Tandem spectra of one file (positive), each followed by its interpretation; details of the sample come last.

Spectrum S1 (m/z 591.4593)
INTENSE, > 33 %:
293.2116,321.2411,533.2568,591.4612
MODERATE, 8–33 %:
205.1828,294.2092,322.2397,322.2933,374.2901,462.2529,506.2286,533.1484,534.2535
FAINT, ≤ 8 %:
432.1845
Tentative composition C34H64NaO6+. This scan alone may not settle the call. Retention 514 s.

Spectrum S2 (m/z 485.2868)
INTENSE, > 33 %:
313.2719 [C19H37O3+]
MODERATE, 8–33 %:
98.9836 [H4O4P+],109.1012 [C8H13+],155.0104 [C3H8O5P+],314.2720
FAINT, ≤ 8 %:
95.0867,173.0191 [C3H10O6P+],483.3070
Probably LPG 16:0, C22H45O9P, as [M+H]+. Retention 396 s.

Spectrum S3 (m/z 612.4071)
INTENSE, > 33 %:
137.0589 [C8H9O2+],177.0916
MODERATE, 8–33 %:
138.0628,161.0599 [C10H9O2+],191.1066 [C12H15O2+],277.0685 [C14H13O6+],303.2348,401.3366
FAINT, ≤ 8 %:
131.0349,141.0169 [C6H5O4+],259.0635,278.0687,279.0826,308.1527
C33H58NO9+; most likely C33H54O9 as [M+NH4]+. No structure assigned. Likely class: Prenol lipids. Retention 428 s.

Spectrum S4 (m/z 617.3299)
INTENSE, > 33 %:
151.0748 [C9H11O2+],191.1059 [C12H15O2+]
MODERATE, 8–33 %:
152.0779,175.0741 [C11H11O2+],177.0923,205.1219 [C13H17O2+],217.0847 [C13H13O3+],247.0981,291.0856 [C15H15O6+],423.2910
FAINT, ≤ 8 %:
135.1138,176.0773,201.0874,273.0686
Tentative composition C34H49O10+. Retention 397 s.

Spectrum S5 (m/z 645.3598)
INTENSE, > 33 %:
469.3274 [C28H46NaO4+]
MODERATE, 8–33 %:
199.0265,347.2163 [C19H32NaO4+],470.3328,645.3641 [C34H54NaO10+ precursor]
FAINT, ≤ 8 %:
191.1058 [C12H15O2+],319.2166,348.2221,471.3243
C34H54NaO10+; most likely C34H54O10 as [M+Na]+. No structure assigned. This scan alone may not settle the call. Retention 434 s.

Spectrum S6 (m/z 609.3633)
INTENSE, > 33 %:
137.0604,161.0599 [C10H9O2+],177.0904 [C11H13O2+],233.0823
MODERATE, 8–33 %:
163.0732,178.0971 [C11H14O2+•],191.1067 [C12H15O2+],192.1123,202.0595,203.0646,234.0864,259.0586 [C14H11O5+],277.0692 [C14H13O6+],415.3227
The ion is C33H53O10+. This scan alone may not settle the call. Retention 423 s.

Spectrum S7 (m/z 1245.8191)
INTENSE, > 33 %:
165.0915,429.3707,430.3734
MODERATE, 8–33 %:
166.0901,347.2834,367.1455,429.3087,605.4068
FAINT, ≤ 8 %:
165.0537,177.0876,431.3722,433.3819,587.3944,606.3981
Tentative composition C70H117O18+. Retention 451 s.

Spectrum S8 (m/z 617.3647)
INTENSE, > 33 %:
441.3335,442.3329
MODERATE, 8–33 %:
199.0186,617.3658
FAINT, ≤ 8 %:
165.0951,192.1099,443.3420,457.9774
C33H54NaO9+; most likely C33H54O9 as [M+Na]+. No structure assigned. This scan alone may not settle the call. Retention 429 s.

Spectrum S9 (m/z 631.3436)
INTENSE, > 33 %:
455.3107 [C27H44NaO4+]
MODERATE, 8–33 %:
165.0916,293.2047,455.2552,456.3192,631.3400 [C33H52NaO10+ precursor]
FAINT, ≤ 8 %:
130.0547,142.0226,151.1149,177.0902 [C11H13O2+],199.0200 [C6H8NaO6+],225.1237 [C14H18NaO+],229.1196 [C13H18NaO2+],417.3270
Tentative composition C33H52NaO10+. This scan alone may not settle the call. Retention 423 s.

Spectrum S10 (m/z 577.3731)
INTENSE, > 33 %:
97.0650 [C6H9O+],109.0638 [C7H9O+],141.0174 [C6H5O4+],383.3293 [C27H43O+]
MODERATE, 8–33 %:
95.0862 [C7H11+],133.0988,147.1162 [C11H15+],149.0964 [C10H13O+],161.1310 [C12H17+],257.1885 [C18H25O+],271.2054 [C19H27O+],365.3230,384.3307,401.3398 [C27H45O2+]
C33H53O8+; most likely C33H52O8 as [M+H]+. No structure assigned. Retention 393 s.
Structure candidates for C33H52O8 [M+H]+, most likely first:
- 0.34 calcidiol 3-O-(beta-glucuronide), C=C1CCC(OC2OC(C(=O)O)C(O)C(O)C2O)CC1=CC=C1CCCC2(C)C1CCC2C(C)CCCC(C)(C)O
- 0.11 1-Hydroxyvitamin D3 3-glucopyranoside, C=C1C(=CC=C2CCCC3(C)C2CCC3C(C)CCCC(C)C)CC(OC2OC(C(=O)O)C(O)C(O)C2O)CC1O
- 0.55 something else

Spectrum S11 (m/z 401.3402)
INTENSE, > 33 %:
137.0587 [C8H9O2+],177.0910 [C11H13O2+]
MODERATE, 8–33 %:
109.0649 [C7H9O+],163.0733,191.1020
FAINT, ≤ 8 %:
138.0613
Tentative composition C27H45O2+. This scan alone may not settle the call. Retention 428 s.
Structure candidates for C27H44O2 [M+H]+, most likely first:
- 0.11 2,8-dimethyl-2-(4,8,12-trimethyltridecyl)chromen-6-ol, Cc1cc(O)cc2c1OC(C)(CCCC(C)CCCC(C)CCCC(C)C)C=C2
- 0.04 CC(=CCCC1(C)CCc2cc(O)cc(C)c2O1)CCCC(C)CCCC(C)C
- 0.03 CC(=CCCC(C)CCCC1(C)CCc2cc(O)cc(C)c2O1)CCCC(C)C
- 0.03 CC(C)=CCCC(C)CCCC(C)CCCC1(C)CCc2cc(O)cc(C)c2O1
- 0.79 something else

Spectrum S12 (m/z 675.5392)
INTENSE, > 33 %:
279.2318 [C18H31O2+]
MODERATE, 8–33 %:
149.1363,261.2244,280.2347,297.2404 [C18H33O3+],329.2646
FAINT, ≤ 8 %:
95.0879,135.1183,187.1341,197.1540 [C12H21O2+],209.1563,223.1689 [C14H23O2+],243.2077,330.2749
Tentatively the lipid PE-Cer 35:1;O2 (C37H75N2O6P, [M+H]+). This scan alone may not settle the call. Retention 451 s.

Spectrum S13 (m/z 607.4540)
INTENSE, > 33 %:
165.0899 [C10H13O2+],337.2358,607.4540 [C34H64NaO7+ precursor]
MODERATE, 8–33 %:
151.0796,166.0900,175.0724 [C9H12NaO2+],205.1239,217.0839,338.2362
FAINT, ≤ 8 %:
113.0191,136.0720,148.0080,167.1036 [C8H16NaO2+],498.3758
Tentative composition C34H64NaO7+. This scan alone may not settle the call. Retention 454 s.

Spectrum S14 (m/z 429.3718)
INTENSE, > 33 %:
165.0907 [C10H13O2+]
MODERATE, 8–33 %:
137.0959 [C9H13O+],166.0926
FAINT, ≤ 8 %:
109.1004 [C8H13+],163.0746 [C10H11O2+],205.1207 [C13H17O2+]
C29H49O2+; most likely C29H48O2 as [M+H]+. No structure assigned. Likely class: Prenol lipids. Retention 450 s.
Structure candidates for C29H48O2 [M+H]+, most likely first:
- 0.19 Cc1c(C)c2c(c(C)c1O)CCC(C)(C=CCC(C)CCCC(C)CCCC(C)C)O2
- 0.05 Cc1c(C)c2c(c(C)c1O)CCC(C)(CCCC(C)CCCC(C)CCC1CC1C)O2
- 0.04 C=C(C)C(CCC(C)CCCC(C)C)CCC1(C)CCc2c(C)c(O)c(C)c(C)c2O1
- 0.03 CCCCCCCCCCCCCC=CCC1(C)CCc2c(C)c(O)c(C)c(C)c2O1
- 0.69 something else

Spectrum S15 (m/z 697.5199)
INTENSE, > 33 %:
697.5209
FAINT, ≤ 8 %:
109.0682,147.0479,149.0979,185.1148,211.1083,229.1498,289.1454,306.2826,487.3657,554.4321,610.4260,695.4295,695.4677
Tentative composition C37H75N2NaO6P+. Another ion of the same compound would help confirm this. Retention 449 s.

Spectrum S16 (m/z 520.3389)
INTENSE, > 33 %:
184.0710 [C9H12O4+•]
MODERATE, 8–33 %:
104.1060 [C5H14NO+],313.2698,459.2440
FAINT, ≤ 8 %:
146.9812,258.1111 [C15H16NO3+],315.2718,518.3355,520.3414
Tentatively the lipid LPC 18:2 (C26H50NO7P, [M+H]+). Retention 399 s.

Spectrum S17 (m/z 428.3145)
INTENSE, > 33 %:
120.0801 [C8H10N+]
MODERATE, 8–33 %:
121.0858,166.0833
FAINT, ≤ 8 %:
107.0809,149.0576,165.0850,244.2046 [C17H26N+],275.1724
Tentatively the lipid FA 18:2 amide of phenylalanine (C27H41NO3, [M+H]+). Retention 495 s.

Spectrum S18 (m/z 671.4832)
INTENSE, > 33 %:
319.2222 [C18H32NaO3+]
MODERATE, 8–33 %:
320.2283,375.2512
FAINT, ≤ 8 %:
151.0775,278.2232,319.1386,320.1956,321.2361
Tentative composition C39H68NaO7+. Retention 440 s.

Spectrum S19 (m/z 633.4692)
INTENSE, > 33 %:
337.2336
MODERATE, 8–33 %:
319.2218 [C18H32NaO3+],338.2381,633.4747 [C36H66NaO7+ precursor]
FAINT, ≤ 8 %:
117.0663,139.0719 [C6H12NaO2+],177.1639 [C13H21+],209.1189,334.0911,337.1805,339.2447,352.0916
Tentative composition C36H66NaO7+. Retention 479 s.
Structure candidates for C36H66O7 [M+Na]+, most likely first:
- 0.06 CCCCCC=CCC(O)C(O)CCCCCCCC(=O)OC(CCCCCCCC(=O)O)C(O)CC=CCCCCC (in silico)
- 0.03 CCCCCC=CCC(O)C(O)CCCCCCCC(=O)OC(CC=CCCCCC)C(O)CCCCCCCC(=O)O (in silico)
- 0.03 CCCCCCC(O)CC=CCCCCCCC(O)C(=O)OC(CCCCCCC=CCC(O)CCCCCC)C(=O)O (in silico)
- 0.88 something else

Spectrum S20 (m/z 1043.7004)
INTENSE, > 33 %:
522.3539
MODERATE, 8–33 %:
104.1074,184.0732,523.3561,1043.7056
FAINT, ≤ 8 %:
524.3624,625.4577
The ion is C52H105N2O14P2+. Some main peaks are unassigned, so the spectrum may be mixed. Retention 411 s.

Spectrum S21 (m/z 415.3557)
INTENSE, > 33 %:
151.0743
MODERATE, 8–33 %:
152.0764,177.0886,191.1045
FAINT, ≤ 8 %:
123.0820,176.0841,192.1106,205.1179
Candidate ion formulas, none certain: C28H47O2+ (47% of fragment height). If C28H47O2+: fragments: 191.1045 C12H15O2+, 151.0743 C9H11O2+. Retention 441 s.

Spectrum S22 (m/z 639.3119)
INTENSE, > 33 %:
463.2827,464.2862
MODERATE, 8–33 %:
165.0901 [C10H13O2+],465.2916,639.3094 [C34H48NaO10+ precursor]
FAINT, ≤ 8 %:
151.0793,167.0692 [C9H11O3+],184.0719,199.0169,217.0297 [C6H10NaO7+],313.2152 [C21H29O2+]
Tentative composition C34H48NaO10+. Retention 397 s.

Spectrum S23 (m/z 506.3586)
INTENSE, > 33 %:
104.1071 [C5H14NO+],184.0732 [C5H15NO4P+]
MODERATE, 8–33 %:
86.0983,124.9992 [C2H6O4P+],181.0243 [C5H10O5P+],185.0802,240.1001,506.3580 [C26H53NO6P+ precursor]
Tentatively the lipid LPC O-18:2 (C26H52NO6P, [M+H]+). Retention 424 s.

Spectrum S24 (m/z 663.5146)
INTENSE, > 33 %:
377.2669 [C21H38NaO4+]
MODERATE, 8–33 %:
309.2401,378.2707
FAINT, ≤ 8 %:
109.1005 [C8H13+],137.1379,310.2458,661.4727
Tentative composition C38H72NaO7+. Retention 467 s.

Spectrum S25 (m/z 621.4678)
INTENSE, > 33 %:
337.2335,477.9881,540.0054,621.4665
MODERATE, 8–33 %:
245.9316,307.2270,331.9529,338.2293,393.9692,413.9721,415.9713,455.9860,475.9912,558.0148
Tentative composition C35H66NaO7+. This scan alone may not settle the call. Some main peaks are unassigned, so the spectrum may be mixed. Retention 503 s.

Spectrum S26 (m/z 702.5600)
INTENSE, > 33 %:
348.2872 [C22H38NO2+],377.2662 [C23H37O4+]
MODERATE, 8–33 %:
347.2549 [C22H35O3+],349.2832,378.2717
FAINT, ≤ 8 %:
137.0577,165.0844,177.1321,209.0854,239.1761,297.2414 [C18H33O3+],315.2521 [C18H35O4+],348.2105,351.2554
Tentative composition C43H76NO6+. This scan alone may not settle the call. Retention 473 s.

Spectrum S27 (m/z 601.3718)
INTENSE, > 33 %:
165.0896 [C10H13O2+],199.0223 [C8H7O6+],425.3380 [C29H45O2+]
MODERATE, 8–33 %:
141.0157,205.1303,341.1220 [C16H21O8+],341.3049 [C21H41O3+],342.1273,426.3427,601.3676 [C35H53O8+ precursor]
FAINT, ≤ 8 %:
166.0953,181.0121 [C8H5O5+],191.1797 [C14H23+],203.1717
Tentative composition C35H53O8+. Retention 415 s.

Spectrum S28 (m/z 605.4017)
INTENSE, > 33 %:
165.0912 [C10H13O2+]
MODERATE, 8–33 %:
151.0762,166.0938,205.1241,487.2809
FAINT, ≤ 8 %:
105.0717,157.0128 [C6H5O5+],165.0599,175.0586 [C7H11O5+],193.0636 [C14H9O+],291.0795,341.1201 [C16H21O8+],429.3715 [C29H49O2+],529.4377
Tentative composition C35H57O8+. Retention 448 s.

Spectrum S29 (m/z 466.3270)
INTENSE, > 33 %:
294.3146 [C20H40N+],295.3141
MODERATE, 8–33 %:
98.9852,155.0139,312.3248 [C20H42NO+]
FAINT, ≤ 8 %:
84.0782,98.0943,116.0549,135.0899,136.0203,180.0368,201.1518,233.9845,268.1275
Tentatively the lipid LPE O-18:1 (C23H48NO6P, [M+H]+). This scan alone may not settle the call. Retention 446 s.

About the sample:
Source: Mus musculus
Acquired on: maXis
Study design: Mouse fecal samples were collected longitudinally before and after antibiotic treatment, with mice gavaged with different bile acids. The design follows each mouse over time: pre-antibiotic, during treatment, and recovery.
Preparation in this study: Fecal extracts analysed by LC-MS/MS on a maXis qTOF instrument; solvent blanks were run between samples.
Method: maXis qTOF, LC-MS/MS
Time: 24 hours
Treatment: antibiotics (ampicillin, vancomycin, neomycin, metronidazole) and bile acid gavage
Material: feces
Dataset: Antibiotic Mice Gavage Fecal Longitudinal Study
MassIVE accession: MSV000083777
